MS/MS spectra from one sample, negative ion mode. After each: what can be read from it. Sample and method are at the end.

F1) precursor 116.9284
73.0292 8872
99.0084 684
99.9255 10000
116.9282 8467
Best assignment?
Reads as inorganic or metal-containing ion. A better scan would help confirm this. Confidence 0.78. RT = 124 s Energy setting: 35.

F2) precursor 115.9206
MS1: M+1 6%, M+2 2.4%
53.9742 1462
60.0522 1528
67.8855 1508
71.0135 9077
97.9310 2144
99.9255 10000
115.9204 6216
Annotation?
Reads as inorganic or metal-containing ion. Confidence 0.80. RT = 123 s Energy setting: 35.

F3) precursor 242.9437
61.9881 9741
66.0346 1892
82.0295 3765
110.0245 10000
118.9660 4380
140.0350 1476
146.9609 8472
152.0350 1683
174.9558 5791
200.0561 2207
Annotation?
Unknown. The spectrum may be mixed. RT = 128 s Energy setting: 35.

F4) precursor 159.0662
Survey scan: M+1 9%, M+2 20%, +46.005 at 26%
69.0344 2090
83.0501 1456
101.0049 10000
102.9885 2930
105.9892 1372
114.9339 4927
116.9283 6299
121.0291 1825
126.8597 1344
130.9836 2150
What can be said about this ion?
Best ion formula, uncertain: C7H11O4-. Much of the strong signal is not assigned to this ion. RT = 125 s Energy setting: 35.

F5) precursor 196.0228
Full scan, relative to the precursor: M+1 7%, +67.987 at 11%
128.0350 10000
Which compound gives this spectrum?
Ion C6H7NNaO5-, likely [M-H+HCOONa]- of C5H7NO3; structure open. Another ion of the same compound would help confirm this. Confidence 0.79. RT = 125 s Energy setting: 35.
Assigned peaks: 128.0350 = C5H6NO3- (CHNaO2 lost)

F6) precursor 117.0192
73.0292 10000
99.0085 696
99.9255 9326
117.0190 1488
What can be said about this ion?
[M-H]- of C4H6O4, probably Succinic acid, O=C(O)CCC(=O)O. Confidence 0.75. The spectrum may be mixed. RT = 126 s Energy setting: 35.
Possible structures for C4H6O4 [M-H]- (probability): Succinic acid, O=C(O)CCC(=O)O, p=75% | none of these, p=25%
Assigned peaks: 73.0292 = C3H5O2- (CO2 lost) | 99.0085 = C4H3O3- (H2O lost) | 117.0190 = precursor

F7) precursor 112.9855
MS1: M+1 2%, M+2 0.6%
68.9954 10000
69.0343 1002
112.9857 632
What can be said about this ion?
[M-H]- of C2HF3O2, probably Trifluoroacetic acid, O=C(O)C(F)(F)F. Likely class: Carboxylic acids and derivatives. Confidence 0.77. RT = 122 s Energy setting: 35.
Possible structures for C2HF3O2 [M-H]- (probability): Trifluoroacetic acid, O=C(O)C(F)(F)F, p=77% | none of these, p=23%
Assigned peaks: 68.9954 = CF3- (CO2 lost) | 112.9857 = precursor

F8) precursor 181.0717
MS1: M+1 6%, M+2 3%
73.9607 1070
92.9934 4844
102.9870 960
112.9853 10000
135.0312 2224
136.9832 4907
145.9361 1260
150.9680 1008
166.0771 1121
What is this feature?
Best ion formula, uncertain: C6H13O6-. Much of the strong signal is not assigned to this ion. RT = 128 s Energy setting: 35.

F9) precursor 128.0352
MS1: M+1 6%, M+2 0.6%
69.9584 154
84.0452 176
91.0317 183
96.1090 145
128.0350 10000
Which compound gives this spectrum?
The ion is C5H6NO3-. A better scan would help confirm this. RT = 126 s Energy setting: 35.

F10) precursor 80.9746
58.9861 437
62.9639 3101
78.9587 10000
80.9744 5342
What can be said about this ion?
The ion is H2O3P-. Possibly formed in the source. RT = 123 s Energy setting: 35.

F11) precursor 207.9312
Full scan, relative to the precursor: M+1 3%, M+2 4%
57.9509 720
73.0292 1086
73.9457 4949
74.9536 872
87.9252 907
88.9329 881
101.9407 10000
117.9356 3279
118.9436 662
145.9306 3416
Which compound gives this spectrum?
Reads as inorganic or metal-containing ion. Confidence 0.80. RT = 130 s Energy setting: 35.

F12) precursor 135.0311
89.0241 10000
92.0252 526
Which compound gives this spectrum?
The ion is C5H3N4O-. A better scan would help confirm this. The spectrum may be mixed. RT = 129 s Energy setting: 35.

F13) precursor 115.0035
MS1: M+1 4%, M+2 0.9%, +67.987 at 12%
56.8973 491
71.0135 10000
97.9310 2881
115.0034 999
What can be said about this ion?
Ion C4H3O4-, likely [M-H]- of C4H4O4; structure open. Confidence 0.71. RT = 131 s Energy setting: 35.
Possible structures for C4H4O4 [M-H]- (probability): Fumaric acid, O=C(O)C=CC(=O)O, p=36% | none of these, p=64%
Assigned peaks: 71.0135 = C3H3O2- (CO2 lost) | 115.0034 = precursor

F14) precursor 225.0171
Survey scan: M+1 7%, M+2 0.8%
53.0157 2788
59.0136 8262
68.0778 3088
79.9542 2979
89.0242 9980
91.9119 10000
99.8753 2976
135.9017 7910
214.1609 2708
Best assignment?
Best ion formula, uncertain: C6H10O7P-. A better scan would help confirm this. Much of the strong signal is not assigned to this ion. RT = 124 s Energy setting: 35.

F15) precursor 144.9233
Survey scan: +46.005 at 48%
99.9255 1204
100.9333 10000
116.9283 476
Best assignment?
Reads as inorganic or metal-containing ion. Confidence 0.80. RT = 123 s Energy setting: 35.

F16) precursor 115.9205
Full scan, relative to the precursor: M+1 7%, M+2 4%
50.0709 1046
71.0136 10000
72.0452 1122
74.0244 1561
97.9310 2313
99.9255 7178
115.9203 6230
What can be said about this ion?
Reads as inorganic or metal-containing ion. Confidence 0.80. RT = 128 s Energy setting: 35.

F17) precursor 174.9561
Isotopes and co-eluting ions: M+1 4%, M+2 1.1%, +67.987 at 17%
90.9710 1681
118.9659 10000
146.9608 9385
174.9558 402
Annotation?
Reads as calcium adduct ion (CaC3H3O6-). Confidence 0.89. RT = 129 s Energy setting: 35.

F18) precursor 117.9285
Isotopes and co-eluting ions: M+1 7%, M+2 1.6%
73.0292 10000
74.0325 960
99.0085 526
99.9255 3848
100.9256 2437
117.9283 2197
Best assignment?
Reads as inorganic or metal-containing ion. A better scan would help confirm this. Confidence 0.78. RT = 125 s Energy setting: 35.

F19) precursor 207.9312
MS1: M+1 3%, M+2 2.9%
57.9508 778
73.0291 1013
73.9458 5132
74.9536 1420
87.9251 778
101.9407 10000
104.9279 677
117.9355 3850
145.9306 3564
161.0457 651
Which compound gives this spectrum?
Reads as inorganic or metal-containing ion. Confidence 0.80. RT = 124 s Energy setting: 35.

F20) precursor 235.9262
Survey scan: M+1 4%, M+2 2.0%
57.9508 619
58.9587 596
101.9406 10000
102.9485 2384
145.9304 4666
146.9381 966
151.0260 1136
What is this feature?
Reads as inorganic or metal-containing ion. Confidence 0.80. RT = 128 s Energy setting: 35.

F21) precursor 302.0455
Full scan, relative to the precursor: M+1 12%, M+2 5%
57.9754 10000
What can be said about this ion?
Tentative formulas, best first: C10H12N3O6S- (67% of fragment height); C16H10F2NOS- (68% of fragment height). Top candidate: [M-H]- of C10H13N3O6S. RT = 125 s Energy setting: 35.

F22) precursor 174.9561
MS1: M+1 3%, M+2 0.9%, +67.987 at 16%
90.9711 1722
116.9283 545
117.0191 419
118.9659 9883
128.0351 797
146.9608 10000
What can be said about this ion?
Reads as calcium adduct ion (CaC3H3O6-). Confidence 0.89. RT = 124 s Energy setting: 35.

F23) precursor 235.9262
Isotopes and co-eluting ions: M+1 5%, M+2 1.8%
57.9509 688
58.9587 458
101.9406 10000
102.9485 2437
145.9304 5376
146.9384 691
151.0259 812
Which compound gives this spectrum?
Reads as inorganic or metal-containing ion. Confidence 0.80. RT = 122 s Energy setting: 35.

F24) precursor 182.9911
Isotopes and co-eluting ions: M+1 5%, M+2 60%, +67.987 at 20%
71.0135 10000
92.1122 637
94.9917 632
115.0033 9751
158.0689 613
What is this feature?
[M-H+HCOONa]- of C4H4O4; best candidate, uncertain: Fumaric acid, O=C(O)C=CC(=O)O. Another ion of the same compound would help confirm this. Confidence 0.60. RT = 127 s Energy setting: 35.
Assigned peaks: 71.0135 = C3H3O2- (C2HNaO4 lost) | 115.0033 = C4H3O4- (CHNaO2 lost)

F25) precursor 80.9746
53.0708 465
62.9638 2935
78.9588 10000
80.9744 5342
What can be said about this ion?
The ion is H2O3P-. Possibly formed in the source. RT = 128 s Energy setting: 35.

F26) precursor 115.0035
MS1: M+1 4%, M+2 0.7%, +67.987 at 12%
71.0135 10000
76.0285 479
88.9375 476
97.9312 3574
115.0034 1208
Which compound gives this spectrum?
Ion C4H3O4-, likely [M-H]- of C4H4O4; structure open. Confidence 0.71. RT = 126 s Energy setting: 35.
Possible structures for C4H4O4 [M-H]- (probability): Fumaric acid, O=C(O)C=CC(=O)O, p=36% | none of these, p=64%
Assigned peaks: 71.0135 = C3H3O2- (CO2 lost) | 115.0034 = precursor

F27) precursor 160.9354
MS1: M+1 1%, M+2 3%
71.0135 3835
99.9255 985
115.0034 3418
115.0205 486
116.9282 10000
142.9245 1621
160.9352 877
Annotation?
Reads as iron adduct ion (FeCH3N3OS-). Confidence 0.95. RT = 127 s Energy setting: 35.

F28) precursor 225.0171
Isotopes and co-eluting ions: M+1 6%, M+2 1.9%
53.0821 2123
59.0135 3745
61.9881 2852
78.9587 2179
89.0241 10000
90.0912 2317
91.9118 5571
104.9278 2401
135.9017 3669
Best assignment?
Best ion formula, uncertain: C6H10O7P-. A better scan would help confirm this. Much of the strong signal is not assigned to this ion. RT = 130 s Energy setting: 35.

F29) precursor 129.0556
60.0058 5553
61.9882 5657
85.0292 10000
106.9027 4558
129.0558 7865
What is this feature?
Best ion formula, uncertain: C6H9O3-. The spectrum may be mixed. RT = 125 s Energy setting: 35.

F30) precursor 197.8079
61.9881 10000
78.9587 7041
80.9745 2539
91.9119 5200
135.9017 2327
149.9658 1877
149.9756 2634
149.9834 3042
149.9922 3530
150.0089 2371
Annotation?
Reads as inorganic or metal-containing ion. A better scan would help confirm this. Confidence 0.76. The spectrum may be mixed. RT = 123 s Energy setting: 35.

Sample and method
Species: Homo sapiens
Mass spectrometer: Thermo Fusion Tribrid Orbitrap
This injection: clinical group: ulcerative colitis; material: colon biopsy; treatment: before FMT-AID; sample source: Biopsy; chromatography: Reversed phase; ACQUITY UPLC CSH C18 (100 x 1 mm, 1.7 um); factor: Pre-FMT
Study: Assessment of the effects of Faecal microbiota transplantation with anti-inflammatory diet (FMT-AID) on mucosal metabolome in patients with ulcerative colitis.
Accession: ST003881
